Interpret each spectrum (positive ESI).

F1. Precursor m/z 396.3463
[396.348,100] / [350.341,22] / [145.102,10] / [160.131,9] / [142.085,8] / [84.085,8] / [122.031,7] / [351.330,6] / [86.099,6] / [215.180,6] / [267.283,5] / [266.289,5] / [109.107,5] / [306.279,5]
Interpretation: Tentative composition C24H46NO3+. tR 689 s.

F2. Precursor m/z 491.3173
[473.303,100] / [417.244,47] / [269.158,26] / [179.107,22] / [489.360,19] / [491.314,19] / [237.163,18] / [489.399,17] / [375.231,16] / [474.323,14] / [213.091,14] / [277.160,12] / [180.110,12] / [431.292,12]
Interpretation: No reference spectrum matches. Formula: undetermined. tR 690 s.

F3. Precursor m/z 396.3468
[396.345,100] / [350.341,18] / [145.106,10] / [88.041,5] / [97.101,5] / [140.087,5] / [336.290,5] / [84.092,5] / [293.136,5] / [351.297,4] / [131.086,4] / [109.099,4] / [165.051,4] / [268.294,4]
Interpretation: Tentative composition C24H46NO3+. A better scan would help confirm this. tR 690 s.

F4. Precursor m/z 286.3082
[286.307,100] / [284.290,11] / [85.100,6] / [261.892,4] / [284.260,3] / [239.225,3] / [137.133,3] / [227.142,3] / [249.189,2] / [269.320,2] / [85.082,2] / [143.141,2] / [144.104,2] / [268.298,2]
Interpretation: Composition C18H40NO+; not identified further. A better scan would help confirm this. tR 691 s.

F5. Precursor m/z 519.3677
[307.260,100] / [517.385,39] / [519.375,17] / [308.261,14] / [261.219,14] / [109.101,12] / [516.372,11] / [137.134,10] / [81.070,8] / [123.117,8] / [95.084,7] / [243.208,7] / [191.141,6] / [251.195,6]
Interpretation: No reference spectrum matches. Formula: undetermined. Fragments with one fitting formula: 123.117 C9H15+, 109.101 C8H13+, 81.070 C6H9+. tR 691 s.

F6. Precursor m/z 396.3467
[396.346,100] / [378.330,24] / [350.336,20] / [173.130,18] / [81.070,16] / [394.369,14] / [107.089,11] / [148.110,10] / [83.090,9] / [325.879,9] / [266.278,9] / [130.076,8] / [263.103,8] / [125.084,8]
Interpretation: Tentative composition C24H46NO3+. A better scan would help confirm this. tR 692 s.

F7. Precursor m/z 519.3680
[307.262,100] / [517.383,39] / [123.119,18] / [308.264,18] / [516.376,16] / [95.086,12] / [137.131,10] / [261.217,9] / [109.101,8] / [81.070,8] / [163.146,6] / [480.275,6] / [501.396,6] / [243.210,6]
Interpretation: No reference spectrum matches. Formula: undetermined. Fragments with one fitting formula: 109.101 C8H13+, 95.086 C7H11+, 81.070 C6H9+. tR 693 s.

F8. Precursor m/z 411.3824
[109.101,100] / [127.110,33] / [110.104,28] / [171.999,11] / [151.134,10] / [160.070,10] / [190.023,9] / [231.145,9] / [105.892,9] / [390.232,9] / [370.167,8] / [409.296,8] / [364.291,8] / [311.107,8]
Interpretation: Tentative composition C26H51O3+. Class: Fatty Acyls. tR 694 s.
Annotated peaks: 109.101 = C8H13+; 127.110 = C8H15O+
Ranked candidates for C26H50O3 [M+H]+: 4-(oxolan-2-yl)butan-2-yl octadecanoate, CCCCCCCCCCCCCCCCCC(=O)OC(C)CCC1CCCO1 (0.08); 6-(oxiran-2-yl)hexyl octadecanoate, CCCCCCCCCCCCCCCCCC(=O)OCCCCCCC1CO1 (0.07); not listed (0.85)

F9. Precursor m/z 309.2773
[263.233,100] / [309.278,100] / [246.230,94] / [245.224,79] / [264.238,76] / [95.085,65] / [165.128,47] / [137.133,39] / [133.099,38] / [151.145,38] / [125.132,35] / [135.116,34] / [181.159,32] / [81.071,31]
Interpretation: Composition C20H37O2+; not identified further. A better scan would help confirm this. Much of the strong signal is not assigned to this ion. tR 698 s.

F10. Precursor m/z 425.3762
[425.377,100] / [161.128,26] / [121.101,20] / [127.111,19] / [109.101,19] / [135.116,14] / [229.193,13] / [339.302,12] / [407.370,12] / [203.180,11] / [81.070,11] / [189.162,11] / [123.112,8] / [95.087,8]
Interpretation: Composition C30H49O+; not identified further. tR 699 s.

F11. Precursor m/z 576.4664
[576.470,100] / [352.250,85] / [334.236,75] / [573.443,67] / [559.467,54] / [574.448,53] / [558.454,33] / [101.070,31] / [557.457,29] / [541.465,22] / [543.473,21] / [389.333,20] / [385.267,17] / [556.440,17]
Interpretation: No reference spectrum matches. Formula: undetermined. Neutral losses: H2O to 558.454. Fragments with one fitting formula: 101.070 C4H9N2O+. tR 699 s.

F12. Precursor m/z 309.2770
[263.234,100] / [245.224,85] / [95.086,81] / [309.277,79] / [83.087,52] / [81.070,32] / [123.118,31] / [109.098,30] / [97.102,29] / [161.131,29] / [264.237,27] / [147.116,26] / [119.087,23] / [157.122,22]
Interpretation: Composition C20H37O2+; not identified further. A better scan would help confirm this. tR 699 s.

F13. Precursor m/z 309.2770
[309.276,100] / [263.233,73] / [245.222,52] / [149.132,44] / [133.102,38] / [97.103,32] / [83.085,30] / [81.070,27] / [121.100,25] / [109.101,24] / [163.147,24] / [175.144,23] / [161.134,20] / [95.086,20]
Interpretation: Composition C20H37O2+; not identified further. tR 701 s.

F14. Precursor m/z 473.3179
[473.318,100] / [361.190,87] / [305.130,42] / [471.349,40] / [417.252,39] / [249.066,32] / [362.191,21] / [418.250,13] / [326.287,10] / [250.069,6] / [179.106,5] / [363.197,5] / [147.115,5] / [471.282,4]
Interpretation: C29H46O3P+; most likely C29H45O3P as [M+H]+. No structure assigned. Class: Benzene and substituted derivatives. tR 701 s.
Annotated peaks: 147.115 = C11H15+; 249.066 = C13H14O3P+; 305.130 = C17H22O3P+; 361.190 = C21H30O3P+; 417.252 = C25H38O3P+ (C4H8 lost); 473.318 = precursor
Ranked candidates for C29H45O3P [M+H]+: CC(C)(C)c1ccc(OP(C)(=O)Oc2ccc(C(C)(C)C)cc2C(C)(C)C)c(C(C)(C)C)c1 (0.25); bis(2,4-ditert-butylphenyl) methyl phosphite, COP(Oc1ccc(C(C)(C)C)cc1C(C)(C)C)Oc1ccc(C(C)(C)C)cc1C(C)(C)C (0.14); Cc1cc(C(C)(C)C)c(OP(O)Oc2ccc(C(C)(C)C)cc2C(C)(C)C)c(C(C)(C)C)c1 (0.11); not listed (0.50)

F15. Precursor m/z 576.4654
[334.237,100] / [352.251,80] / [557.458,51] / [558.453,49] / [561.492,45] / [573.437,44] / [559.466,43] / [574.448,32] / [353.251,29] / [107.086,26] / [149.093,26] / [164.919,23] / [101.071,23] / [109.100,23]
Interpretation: Tentative composition C36H63O5+. What was isolated is the M+1 isotope of that ion. tR 702 s.

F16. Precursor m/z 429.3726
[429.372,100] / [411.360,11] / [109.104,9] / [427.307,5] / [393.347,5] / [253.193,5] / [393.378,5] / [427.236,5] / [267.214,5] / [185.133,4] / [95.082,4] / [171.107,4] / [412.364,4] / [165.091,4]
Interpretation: Tentative composition C29H49O2+. tR 703 s.

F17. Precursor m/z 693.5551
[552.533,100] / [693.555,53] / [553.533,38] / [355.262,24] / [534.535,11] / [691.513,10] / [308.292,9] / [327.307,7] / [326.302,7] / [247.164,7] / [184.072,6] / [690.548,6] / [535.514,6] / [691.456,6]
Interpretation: Composition C37H78N2O7P+; not identified further. Class: Organic phosphoric acids and derivatives. A better scan would help confirm this. tR 703 s.
Annotated peaks: 184.072 = C5H15NO4P+; 247.164 = C11H23N2O4+; 308.292 = C20H38NO+; 326.302 = C20H40NO2+; 355.262 = C24H35O2+; 535.514 = C34H67N2O2+; 552.533 = C35H70NO3+; 693.555 = precursor

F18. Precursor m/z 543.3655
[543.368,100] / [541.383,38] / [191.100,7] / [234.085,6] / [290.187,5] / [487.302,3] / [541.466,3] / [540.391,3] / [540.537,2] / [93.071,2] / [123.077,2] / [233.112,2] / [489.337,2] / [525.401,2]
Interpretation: Tentative composition C31H52NaO6+. A better scan would help confirm this. tR 704 s.

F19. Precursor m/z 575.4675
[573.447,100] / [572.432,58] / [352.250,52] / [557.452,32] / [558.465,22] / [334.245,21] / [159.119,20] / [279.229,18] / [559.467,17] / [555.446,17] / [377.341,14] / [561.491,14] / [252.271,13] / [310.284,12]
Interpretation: Tentative composition C36H63O5+. A better scan would help confirm this. tR 704 s.

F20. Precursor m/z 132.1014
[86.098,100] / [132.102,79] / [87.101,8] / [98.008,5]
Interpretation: Composition C6H14NO2+; not identified further. A better scan would help confirm this. tR 704 s.

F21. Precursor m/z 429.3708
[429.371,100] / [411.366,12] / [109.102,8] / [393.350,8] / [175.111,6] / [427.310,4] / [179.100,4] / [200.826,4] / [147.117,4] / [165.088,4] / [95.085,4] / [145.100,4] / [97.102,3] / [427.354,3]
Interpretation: Composition C29H49O2+; not identified further. tR 705 s.

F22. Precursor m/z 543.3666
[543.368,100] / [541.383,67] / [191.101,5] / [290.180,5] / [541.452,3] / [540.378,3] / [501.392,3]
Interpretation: Tentative composition C31H52NaO6+. A better scan would help confirm this. tR 705 s.

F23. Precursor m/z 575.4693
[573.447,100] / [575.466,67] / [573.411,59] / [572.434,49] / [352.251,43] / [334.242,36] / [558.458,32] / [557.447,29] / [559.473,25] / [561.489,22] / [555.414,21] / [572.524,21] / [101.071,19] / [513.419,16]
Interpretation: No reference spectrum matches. Formula: undetermined. Fragments with one fitting formula: 101.071 C4H9N2O+. tR 705 s.

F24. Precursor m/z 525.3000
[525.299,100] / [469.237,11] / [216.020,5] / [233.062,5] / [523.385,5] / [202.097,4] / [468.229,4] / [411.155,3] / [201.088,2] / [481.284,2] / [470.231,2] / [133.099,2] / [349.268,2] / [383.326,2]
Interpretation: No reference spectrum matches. Formula: undetermined. Neutral losses: C4H8 to 469.237, C6H8O6 to 349.268. tR 707 s.

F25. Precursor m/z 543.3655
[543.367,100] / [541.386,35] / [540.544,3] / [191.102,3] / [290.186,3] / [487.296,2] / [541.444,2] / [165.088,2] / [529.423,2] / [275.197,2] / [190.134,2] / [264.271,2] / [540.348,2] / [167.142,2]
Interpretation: Tentative composition C31H52NaO6+. A better scan would help confirm this. tR 707 s.

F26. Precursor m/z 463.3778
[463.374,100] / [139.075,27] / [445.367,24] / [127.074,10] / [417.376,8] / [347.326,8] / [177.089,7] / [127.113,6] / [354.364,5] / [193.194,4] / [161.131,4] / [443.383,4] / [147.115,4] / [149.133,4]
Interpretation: C29H51O4+; most likely C29H50O4 as [M+H]+. No structure assigned. A better scan would help confirm this. tR 708 s.
Annotated peaks: 127.074 = C7H11O2+; 139.075 = C8H11O2+; 147.115 = C11H15+; 161.131 = C12H17+; 177.089 = C11H13O2+; 193.194 = C14H25+; 445.367 = C29H49O3+ (H2O lost); 463.374 = precursor
Ranked candidates for C29H50O4 [M+H]+: CC(=O)C12OC(C)(CCCC(C)CCCC(C)CCCC(C)C)CCC1(O)C(=O)C(C)=C2C (0.19); Alpha-Tocospiro A, CC(=O)C1(O)C(C)=C(C)C(=O)C12CCC(C)(CCCC(C)CCCC(C)CCCC(C)C)O2 (0.19); CC1=C(C)C(=O)C2(C)OC(C)(CCCC(C)CCCC(C)CCCC(C)C)CCC2(O)C1=O (0.06); CC1=C2CCC(C)(CCCC(C)CCCC(C)CCCC(C)C)OC23OC3(C)C(C)(O)C1=O (0.04); CC1=C(C)C(=O)C2(CCC(C)(O)CCCC(C)CCCC(C)CCCC(C)C)OC2(C)C1=O (0.03); not listed (0.49)

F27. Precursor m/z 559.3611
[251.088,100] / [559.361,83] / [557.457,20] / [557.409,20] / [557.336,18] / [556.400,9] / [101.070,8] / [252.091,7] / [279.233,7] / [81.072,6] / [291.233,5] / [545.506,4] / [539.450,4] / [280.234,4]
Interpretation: Tentative composition C33H51O7+. Much of the strong signal is not assigned to this ion. tR 709 s.

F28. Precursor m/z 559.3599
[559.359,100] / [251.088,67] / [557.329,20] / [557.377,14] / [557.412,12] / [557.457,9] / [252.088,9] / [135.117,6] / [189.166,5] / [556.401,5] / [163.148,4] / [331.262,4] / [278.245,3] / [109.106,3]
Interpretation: Composition C33H51O7+; not identified further. tR 710 s.

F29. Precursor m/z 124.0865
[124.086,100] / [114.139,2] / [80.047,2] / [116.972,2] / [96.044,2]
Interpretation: Composition C6H10N3+; not identified further. A better scan would help confirm this. tR 711 s.

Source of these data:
Organism: Mus musculus
Mass spectrometer: maXis
Preparation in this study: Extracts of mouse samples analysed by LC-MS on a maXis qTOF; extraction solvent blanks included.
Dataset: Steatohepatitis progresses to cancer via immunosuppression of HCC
Keywords: HCC, NAFLD, NASH
Accession: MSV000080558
